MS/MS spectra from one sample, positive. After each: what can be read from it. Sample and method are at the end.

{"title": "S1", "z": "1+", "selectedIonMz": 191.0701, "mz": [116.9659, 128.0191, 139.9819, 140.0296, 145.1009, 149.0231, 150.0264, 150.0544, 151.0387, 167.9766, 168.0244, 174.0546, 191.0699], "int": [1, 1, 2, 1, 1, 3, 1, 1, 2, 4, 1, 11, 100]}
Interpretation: Neutral losses: C3H6 to 149.0231. Tentative composition C11H11O3+. A better scan would help confirm this. Eluted at 309 s.

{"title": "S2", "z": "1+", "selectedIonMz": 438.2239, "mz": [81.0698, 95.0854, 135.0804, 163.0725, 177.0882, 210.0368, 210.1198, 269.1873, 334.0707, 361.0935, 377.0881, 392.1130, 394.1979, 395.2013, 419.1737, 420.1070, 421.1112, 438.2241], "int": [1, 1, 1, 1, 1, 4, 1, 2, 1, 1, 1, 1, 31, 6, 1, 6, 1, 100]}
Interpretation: Likely formula C24H33NO5 ([M+Na]+, ion C24H33NNaO5+). Eluted at 316 s.

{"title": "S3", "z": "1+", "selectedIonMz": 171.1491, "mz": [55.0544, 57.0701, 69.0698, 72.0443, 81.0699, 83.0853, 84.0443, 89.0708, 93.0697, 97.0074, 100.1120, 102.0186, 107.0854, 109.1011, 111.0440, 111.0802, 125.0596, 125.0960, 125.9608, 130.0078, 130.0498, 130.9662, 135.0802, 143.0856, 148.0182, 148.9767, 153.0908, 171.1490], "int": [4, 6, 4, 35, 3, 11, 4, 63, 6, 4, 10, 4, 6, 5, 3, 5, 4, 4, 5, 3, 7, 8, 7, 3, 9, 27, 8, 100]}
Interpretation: Likely formula C9H18N2O ([M+H]+, ion C9H19N2O+). Eluted at 306 s.

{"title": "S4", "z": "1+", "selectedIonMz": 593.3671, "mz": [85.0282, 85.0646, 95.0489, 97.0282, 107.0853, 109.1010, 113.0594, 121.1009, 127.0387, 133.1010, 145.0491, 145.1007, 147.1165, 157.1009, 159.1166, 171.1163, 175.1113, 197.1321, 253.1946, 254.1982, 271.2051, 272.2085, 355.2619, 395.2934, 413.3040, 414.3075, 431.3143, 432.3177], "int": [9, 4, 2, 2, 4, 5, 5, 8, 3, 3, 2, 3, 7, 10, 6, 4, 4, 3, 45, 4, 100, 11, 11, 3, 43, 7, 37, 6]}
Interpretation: Neutral losses: C6H10O5 to 431.3143, C6H12O6 to 413.3040. Tentatively CC1C2C(CC3C4CC=C5CC(O)CCC5(C)C4CCC32C)OC12CCC(C)(COC1OC(CO)C(O)C(O)C1O)O2 or a related isomer (C33H52O9, [M+H]+). Class: Steroids and steroid derivatives. Eluted at 312 s.

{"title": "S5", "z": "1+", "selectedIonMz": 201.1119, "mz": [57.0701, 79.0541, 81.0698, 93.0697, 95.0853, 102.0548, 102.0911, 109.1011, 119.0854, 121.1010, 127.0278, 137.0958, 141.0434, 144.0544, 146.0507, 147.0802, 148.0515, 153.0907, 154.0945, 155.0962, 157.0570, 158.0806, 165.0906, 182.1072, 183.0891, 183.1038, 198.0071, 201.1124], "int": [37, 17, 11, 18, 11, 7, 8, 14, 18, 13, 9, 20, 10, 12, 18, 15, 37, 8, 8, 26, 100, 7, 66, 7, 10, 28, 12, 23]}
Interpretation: Neutral losses: 2 H2O to 165.0906, 3 H2O to 147.0802, CH2O2 + H2O to 137.0958. Likely formula C10H16O4 ([M+H]+, ion C10H17O4+). Eluted at 308 s.

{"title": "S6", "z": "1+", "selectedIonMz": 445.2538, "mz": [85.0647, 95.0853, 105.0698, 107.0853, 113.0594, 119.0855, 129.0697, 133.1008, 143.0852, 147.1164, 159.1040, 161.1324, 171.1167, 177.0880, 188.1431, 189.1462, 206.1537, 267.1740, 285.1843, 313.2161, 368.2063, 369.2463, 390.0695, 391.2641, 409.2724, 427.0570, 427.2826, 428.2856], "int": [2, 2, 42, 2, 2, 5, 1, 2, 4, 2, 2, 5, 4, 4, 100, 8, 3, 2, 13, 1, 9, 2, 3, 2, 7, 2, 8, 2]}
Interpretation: Small ions: 161.1324 C12H17+, 105.0698 C8H9+. Ranked ion formulas (unconfirmed): C21H37N2O8+ (75% of fragment height). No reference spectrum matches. Eluted at 322 s.

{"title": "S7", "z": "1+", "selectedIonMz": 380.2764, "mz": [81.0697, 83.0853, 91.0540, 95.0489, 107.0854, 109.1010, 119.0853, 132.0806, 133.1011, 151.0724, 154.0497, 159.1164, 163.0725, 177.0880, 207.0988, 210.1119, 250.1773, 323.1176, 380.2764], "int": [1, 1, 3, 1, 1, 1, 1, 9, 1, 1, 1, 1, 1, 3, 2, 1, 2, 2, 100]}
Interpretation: A weak lead: NAE 18:1;O2, C20H39NO4, [M+Na]+. Another ion of the same compound would help confirm this. Eluted at 304 s.

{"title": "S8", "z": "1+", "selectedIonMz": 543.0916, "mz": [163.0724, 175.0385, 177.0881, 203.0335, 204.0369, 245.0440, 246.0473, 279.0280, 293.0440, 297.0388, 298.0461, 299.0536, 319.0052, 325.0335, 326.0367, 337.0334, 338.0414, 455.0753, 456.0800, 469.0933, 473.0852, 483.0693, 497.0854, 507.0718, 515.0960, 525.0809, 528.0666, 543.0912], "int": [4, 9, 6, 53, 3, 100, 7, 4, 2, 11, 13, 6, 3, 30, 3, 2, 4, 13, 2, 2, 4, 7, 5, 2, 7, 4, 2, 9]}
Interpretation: Likely formula C29H18O11 ([M+H]+, ion C29H19O11+). Eluted at 306 s.

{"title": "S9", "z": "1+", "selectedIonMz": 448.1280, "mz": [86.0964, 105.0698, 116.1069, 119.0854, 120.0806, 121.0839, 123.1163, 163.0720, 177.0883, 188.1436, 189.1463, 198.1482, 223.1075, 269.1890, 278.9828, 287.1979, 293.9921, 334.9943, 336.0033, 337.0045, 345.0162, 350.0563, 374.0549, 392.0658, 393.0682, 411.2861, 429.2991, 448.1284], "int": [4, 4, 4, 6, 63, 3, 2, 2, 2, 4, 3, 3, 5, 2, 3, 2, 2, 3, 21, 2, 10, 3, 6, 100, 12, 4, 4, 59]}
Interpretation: Neutral losses: C4H8 to 392.0658. Small ions: 120.0806 C8H10N+, 119.0854 C9H11+. No formula scored well. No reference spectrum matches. Eluted at 321 s.

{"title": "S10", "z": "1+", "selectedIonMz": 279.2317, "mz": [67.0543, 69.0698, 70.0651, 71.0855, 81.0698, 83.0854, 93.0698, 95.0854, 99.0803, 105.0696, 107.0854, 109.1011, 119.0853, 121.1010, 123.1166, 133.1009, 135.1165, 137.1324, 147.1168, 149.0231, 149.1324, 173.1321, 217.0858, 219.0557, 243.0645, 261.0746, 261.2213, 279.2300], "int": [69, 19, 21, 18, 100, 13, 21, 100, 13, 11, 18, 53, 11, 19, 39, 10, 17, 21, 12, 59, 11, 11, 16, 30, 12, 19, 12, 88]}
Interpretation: Neutral losses: H2O to 261.2213. Small ions: 95.0854 C7H11+, 81.0698 C6H9+, 67.0543 C5H7+. No formula scored well. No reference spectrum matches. Eluted at 321 s.

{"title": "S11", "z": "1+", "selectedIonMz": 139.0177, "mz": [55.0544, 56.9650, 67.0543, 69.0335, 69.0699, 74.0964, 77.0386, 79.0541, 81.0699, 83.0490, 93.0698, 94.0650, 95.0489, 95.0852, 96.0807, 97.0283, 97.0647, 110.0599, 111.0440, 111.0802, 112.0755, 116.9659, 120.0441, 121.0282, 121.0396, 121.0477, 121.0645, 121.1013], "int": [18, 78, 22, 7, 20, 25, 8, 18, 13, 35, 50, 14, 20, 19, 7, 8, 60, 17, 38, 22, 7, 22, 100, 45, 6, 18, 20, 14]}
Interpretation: Reads as calcium adduct ion (CaC4H7N2O+). A better scan would help confirm this. Eluted at 314 s.

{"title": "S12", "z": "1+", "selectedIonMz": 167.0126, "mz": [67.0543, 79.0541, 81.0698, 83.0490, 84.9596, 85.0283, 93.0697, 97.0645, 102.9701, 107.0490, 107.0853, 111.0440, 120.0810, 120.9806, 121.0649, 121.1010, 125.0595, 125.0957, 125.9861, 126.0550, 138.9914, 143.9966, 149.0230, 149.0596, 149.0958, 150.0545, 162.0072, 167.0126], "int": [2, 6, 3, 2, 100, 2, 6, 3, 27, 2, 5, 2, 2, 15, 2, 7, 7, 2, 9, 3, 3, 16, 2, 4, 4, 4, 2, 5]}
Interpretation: Likely inorganic or metal-containing ion. Eluted at 315 s.

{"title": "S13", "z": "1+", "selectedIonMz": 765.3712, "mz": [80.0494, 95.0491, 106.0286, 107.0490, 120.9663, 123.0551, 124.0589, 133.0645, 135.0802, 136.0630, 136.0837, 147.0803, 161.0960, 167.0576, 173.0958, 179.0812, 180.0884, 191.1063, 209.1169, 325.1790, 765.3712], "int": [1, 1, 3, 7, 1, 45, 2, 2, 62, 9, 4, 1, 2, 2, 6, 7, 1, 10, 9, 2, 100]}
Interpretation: Small ions: 135.0802 C9H11O+, 123.0551 C6H7N2O+, 107.0490 C7H7O+. No formula scored well. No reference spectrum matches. Eluted at 320 s.

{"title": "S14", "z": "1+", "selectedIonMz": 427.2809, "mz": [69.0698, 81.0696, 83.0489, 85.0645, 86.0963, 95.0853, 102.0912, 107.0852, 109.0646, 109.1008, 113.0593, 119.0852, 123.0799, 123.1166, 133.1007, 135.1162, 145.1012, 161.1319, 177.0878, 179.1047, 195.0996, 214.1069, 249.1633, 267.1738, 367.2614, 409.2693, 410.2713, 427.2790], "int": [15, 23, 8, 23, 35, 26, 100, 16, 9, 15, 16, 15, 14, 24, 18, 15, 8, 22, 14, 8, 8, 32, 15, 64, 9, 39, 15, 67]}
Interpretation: Neutral losses: H2O to 409.2693. Small ions: 102.0912 C5H12NO+, 95.0853 C7H11+, 86.0963 C5H12N+. Ranked ion formulas (unconfirmed): C22H39N2O6+ (92% of fragment height). Top candidate: [M+H]+ of C22H38N2O6. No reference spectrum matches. Eluted at 313 s.

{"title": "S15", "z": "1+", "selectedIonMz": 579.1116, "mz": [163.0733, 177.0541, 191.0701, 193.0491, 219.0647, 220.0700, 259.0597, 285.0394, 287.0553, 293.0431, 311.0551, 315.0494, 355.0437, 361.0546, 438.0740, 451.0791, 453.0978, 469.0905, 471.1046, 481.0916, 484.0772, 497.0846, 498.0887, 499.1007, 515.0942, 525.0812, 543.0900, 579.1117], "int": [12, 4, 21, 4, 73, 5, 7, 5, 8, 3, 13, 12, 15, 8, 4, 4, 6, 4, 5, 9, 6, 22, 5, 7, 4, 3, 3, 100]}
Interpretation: Likely formula C29H22O13 ([M+H]+, ion C29H23O13+). Eluted at 309 s.

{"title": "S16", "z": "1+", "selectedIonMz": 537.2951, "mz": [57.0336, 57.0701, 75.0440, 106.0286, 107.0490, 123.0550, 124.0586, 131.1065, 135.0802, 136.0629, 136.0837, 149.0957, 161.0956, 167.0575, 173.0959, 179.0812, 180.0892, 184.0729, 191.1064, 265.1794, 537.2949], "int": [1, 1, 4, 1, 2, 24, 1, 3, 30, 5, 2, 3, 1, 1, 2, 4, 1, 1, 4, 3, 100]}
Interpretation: Tentative composition C31H41N2O6+. Eluted at 305 s.

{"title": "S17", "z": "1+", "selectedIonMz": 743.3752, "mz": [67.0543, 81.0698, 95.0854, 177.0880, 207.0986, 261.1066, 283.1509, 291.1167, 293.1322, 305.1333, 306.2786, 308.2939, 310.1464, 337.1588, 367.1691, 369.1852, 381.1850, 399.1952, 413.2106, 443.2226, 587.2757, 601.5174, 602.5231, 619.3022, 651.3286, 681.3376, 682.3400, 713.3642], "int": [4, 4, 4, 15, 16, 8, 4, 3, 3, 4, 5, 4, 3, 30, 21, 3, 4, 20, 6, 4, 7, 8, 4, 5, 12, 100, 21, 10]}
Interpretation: Neutral losses: CH2O to 713.3642. Tentative composition C42H56NaO10+. A better scan would help confirm this. Eluted at 324 s.

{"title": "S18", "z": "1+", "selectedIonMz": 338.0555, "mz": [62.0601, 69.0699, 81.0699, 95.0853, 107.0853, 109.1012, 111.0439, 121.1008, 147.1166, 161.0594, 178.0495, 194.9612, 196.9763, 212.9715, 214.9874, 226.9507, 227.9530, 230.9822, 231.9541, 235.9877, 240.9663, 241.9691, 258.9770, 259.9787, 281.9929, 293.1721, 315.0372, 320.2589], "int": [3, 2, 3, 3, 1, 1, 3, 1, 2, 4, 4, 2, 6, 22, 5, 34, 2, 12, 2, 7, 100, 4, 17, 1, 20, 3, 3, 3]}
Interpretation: Likely inorganic or metal-containing ion. Eluted at 307 s.

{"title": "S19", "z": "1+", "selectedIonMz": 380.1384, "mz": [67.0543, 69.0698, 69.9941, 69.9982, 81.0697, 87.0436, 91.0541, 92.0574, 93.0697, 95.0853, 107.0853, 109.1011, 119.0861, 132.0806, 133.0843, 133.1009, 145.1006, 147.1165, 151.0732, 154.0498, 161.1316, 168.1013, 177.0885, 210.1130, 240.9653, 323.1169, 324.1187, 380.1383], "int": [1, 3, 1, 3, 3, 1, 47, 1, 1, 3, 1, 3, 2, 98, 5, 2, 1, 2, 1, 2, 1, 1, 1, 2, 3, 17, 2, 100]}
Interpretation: [M+H]+ of C24H17N3O2, probably Benzomalvin B, CN1C(=O)c2ccccc2-n2c(nc3ccccc3c2=O)C1=Cc1ccccc1. Class: Pyrimidodiazepines. Eluted at 312 s.
Possible structures for C24H17N3O2 [M+H]+ (probability): 0.71 Benzomalvin B, CN1C(=O)c2ccccc2-n2c(nc3ccccc3c2=O)C1=Cc1ccccc1; 0.29 something else

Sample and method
Instrument: Q Exactive
Study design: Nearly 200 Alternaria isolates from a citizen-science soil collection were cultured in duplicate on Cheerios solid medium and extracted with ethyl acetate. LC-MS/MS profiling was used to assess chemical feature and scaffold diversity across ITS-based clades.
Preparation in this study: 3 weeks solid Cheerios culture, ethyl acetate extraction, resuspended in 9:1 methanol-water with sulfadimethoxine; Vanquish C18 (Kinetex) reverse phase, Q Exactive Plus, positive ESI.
Sample: run type: medium control; extract: ethyl acetate; material: fungal culture extract; method: C18 reverse phase, positive ESI, Q Exactive; time: 3 weeks
Data set: Chemical and Genetic Fungal Diversity
Tags: LCMS, ALTERNARIA
